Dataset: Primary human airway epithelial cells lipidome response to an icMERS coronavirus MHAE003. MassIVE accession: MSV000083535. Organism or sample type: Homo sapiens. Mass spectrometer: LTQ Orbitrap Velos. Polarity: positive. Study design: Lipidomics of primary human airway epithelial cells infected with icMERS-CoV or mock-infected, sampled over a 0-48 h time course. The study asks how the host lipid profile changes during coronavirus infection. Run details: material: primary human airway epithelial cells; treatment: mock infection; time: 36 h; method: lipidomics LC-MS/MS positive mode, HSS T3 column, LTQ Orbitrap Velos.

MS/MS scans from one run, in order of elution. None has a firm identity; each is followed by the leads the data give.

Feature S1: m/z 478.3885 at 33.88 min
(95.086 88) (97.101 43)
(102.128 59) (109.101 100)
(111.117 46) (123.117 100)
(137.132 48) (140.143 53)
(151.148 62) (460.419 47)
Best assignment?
Tentative composition C29H52NO4+.
Fragment ions: 95.086 C7H11+; 97.101 C7H13+; 102.128 C6H16N+; 109.101 C8H13+; 111.117 C8H15+; 123.117 C9H15+; 137.132 C10H17+; 140.143 C9H18N+; 151.148 C11H19+

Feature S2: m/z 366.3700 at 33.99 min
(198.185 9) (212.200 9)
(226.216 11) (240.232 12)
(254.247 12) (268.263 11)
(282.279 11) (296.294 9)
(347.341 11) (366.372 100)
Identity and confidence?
[M+H]+ of C24H47NO; a weak lead is N-pentylnonadec-9-enamide, CCCCCCCCCC=CCCCCCCCC(=O)NCCCCC or something close to it.
Fragment ions: 198.185 C12H24NO+ (C12H24 lost); 212.200 C13H26NO+ (C11H22 lost); 226.216 C14H28NO+ (C10H20 lost); 240.232 C15H30NO+ (C9H18 lost); 254.247 C16H32NO+ (C8H16 lost); 268.263 C17H34NO+ (C7H14 lost); 282.279 C18H36NO+ (C6H12 lost); 296.294 C19H38NO+ (C5H10 lost); 366.372 C24H48NO+ precursor

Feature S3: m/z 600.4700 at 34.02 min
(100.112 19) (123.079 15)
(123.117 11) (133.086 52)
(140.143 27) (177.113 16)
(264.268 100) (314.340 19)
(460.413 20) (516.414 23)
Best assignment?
Tentatively the lipid CerP 34:1;O2 (C34H68NO6P, [M+H-H2O]+). A better scan would help confirm this.
Fragment ions: 100.112 C6H14N+; 123.079 C8H11O+; 123.117 C9H15+; 140.143 C9H18N+; 264.268 C18H34N+; 314.340 C20H44NO+; 460.413 C30H54NO2+ (C4H13O3P lost); 516.414 C29H59NO4P+ (C5H8O lost)

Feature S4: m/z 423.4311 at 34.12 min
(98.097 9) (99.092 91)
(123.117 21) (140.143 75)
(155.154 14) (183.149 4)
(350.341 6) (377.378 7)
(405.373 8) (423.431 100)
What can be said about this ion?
[M+H]+ of C27H54N2O; a weak lead is N-(2,2,6,6-tetramethylpiperidin-4-yl)octadecanamide, CCCCCCCCCCCCCCCCCC(=O)NC1CC(C)(C)NC(C)(C)C1 or something close to it.
Structure candidates for C27H54N2O [M+H]+, most likely first: 65% N-(2,2,6,6-tetramethylpiperidin-4-yl)octadecanamide, CCCCCCCCCCCCCCCCCC(=O)NC1CC(C)(C)NC(C)(C)C1; 35% none of these
Fragment ions: 98.097 C6H12N+; 99.092 C5H11N2+; 123.117 C9H15+; 140.143 C9H18N+; 155.154 C9H19N2+; 183.149 C10H19N2O+; 350.341 C23H44NO+ (C4H11N lost); 377.378 C26H49O+ (CH6N2 lost); 423.431 C27H55N2O+ precursor

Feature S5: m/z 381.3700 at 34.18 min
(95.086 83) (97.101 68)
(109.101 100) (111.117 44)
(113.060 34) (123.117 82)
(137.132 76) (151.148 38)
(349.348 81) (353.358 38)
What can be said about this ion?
Tentative composition C25H49O2+.
Fragment ions: 95.086 C7H11+; 97.101 C7H13+; 109.101 C8H13+; 111.117 C8H15+; 113.060 C6H9O2+; 123.117 C9H15+; 137.132 C10H17+; 151.148 C11H19+; 349.348 C24H45O+ (CH4O lost)

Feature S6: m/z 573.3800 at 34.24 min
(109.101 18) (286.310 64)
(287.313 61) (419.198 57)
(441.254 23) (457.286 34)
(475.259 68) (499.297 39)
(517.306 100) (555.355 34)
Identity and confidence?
Fragments with one fitting formula: 109.101 C8H13+.

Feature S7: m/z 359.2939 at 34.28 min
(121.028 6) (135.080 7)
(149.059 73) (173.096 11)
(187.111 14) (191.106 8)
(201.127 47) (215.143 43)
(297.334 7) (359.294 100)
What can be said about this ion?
Tentative composition C24H39O2+. The call may need more than this one scan.
Fragment ions: 121.028 C7H5O2+; 135.080 C9H11O+; 149.059 C9H9O2+; 173.096 C12H13O+ (C12H26O lost); 187.111 C13H15O+ (C11H24O lost); 191.106 C12H15O2+ (C12H24 lost); 201.127 C14H17O+ (C10H22O lost); 215.143 C15H19O+ (C9H20O lost); 359.294 C24H39O2+ precursor

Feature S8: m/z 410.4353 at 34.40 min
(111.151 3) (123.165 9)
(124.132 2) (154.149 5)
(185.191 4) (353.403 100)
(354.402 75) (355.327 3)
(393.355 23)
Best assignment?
Ion C27H56NO+, likely [M+H]+ of C27H55NO; structure open. A better scan would help confirm this.
